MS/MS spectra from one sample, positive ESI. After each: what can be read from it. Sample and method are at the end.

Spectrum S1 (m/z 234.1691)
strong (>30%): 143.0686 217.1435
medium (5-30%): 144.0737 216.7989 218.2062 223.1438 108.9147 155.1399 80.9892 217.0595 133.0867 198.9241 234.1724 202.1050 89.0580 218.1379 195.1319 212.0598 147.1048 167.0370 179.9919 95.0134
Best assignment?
Mass differences fit NH3 to 217.1435. No formula scored well. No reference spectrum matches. Elutes at 5.7 min.

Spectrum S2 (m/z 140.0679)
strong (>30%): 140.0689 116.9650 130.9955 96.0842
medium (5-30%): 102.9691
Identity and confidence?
Ion formula probably C5H11NNaO2+. Another ion of the same compound would help confirm this. Some main peaks are unassigned, so the spectrum may be mixed. Elutes at 5.8 min.

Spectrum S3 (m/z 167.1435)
strong (>30%): 167.1435 [C11H19O+ (precursor)]
medium (5-30%): 149.1327 [C11H17+ (loss of H2O)] 121.1010 [C9H13+ (loss of C2H6O)] 95.0877 93.0707 [C7H9+ (loss of C4H10O)] 111.0799 [C7H11O+ (loss of C4H8)] 107.0851 [C8H11+ (loss of C3H8O)] 91.0547 [C7H7+ (loss of C4H12O)]
weak (<5%): 109.1024 [C8H13+ (loss of C3H6O)] 107.0504 97.1014 [C7H13+ (loss of C4H6O)] 108.0534 124.0480 125.0983 126.1362 81.0679 149.1643 98.0703 123.1154 [C9H15+ (loss of C2H4O)] 97.0626 83.0525 108.0864
What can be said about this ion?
C11H19O+; most likely C11H18O as [M+H]+. No structure assigned. Confidence 0.76. Elutes at 5.7 min.
Candidates, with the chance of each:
2,3-dimethyl-2-prop-2-enylcyclohexan-1-one, C=CCC1(C)C(=O)CCCC1C as [M+H]+: 0.04
4,4-dimethyl-2-prop-2-enylcyclohexan-1-one, C=CCC1CC(C)(C)CCC1=O as [M+H]+: 0.04
delta-Undecalactone, CCCCCCC1CCCC(=O)O1 as [M+H-H2O]+: 0.03
none of these: 0.89

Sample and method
Source given for the study: Homo sapiens
Acquired on: maXis
Method: UPLC-Q-TOF maXis positive mode
Material: personal beauty product
Project: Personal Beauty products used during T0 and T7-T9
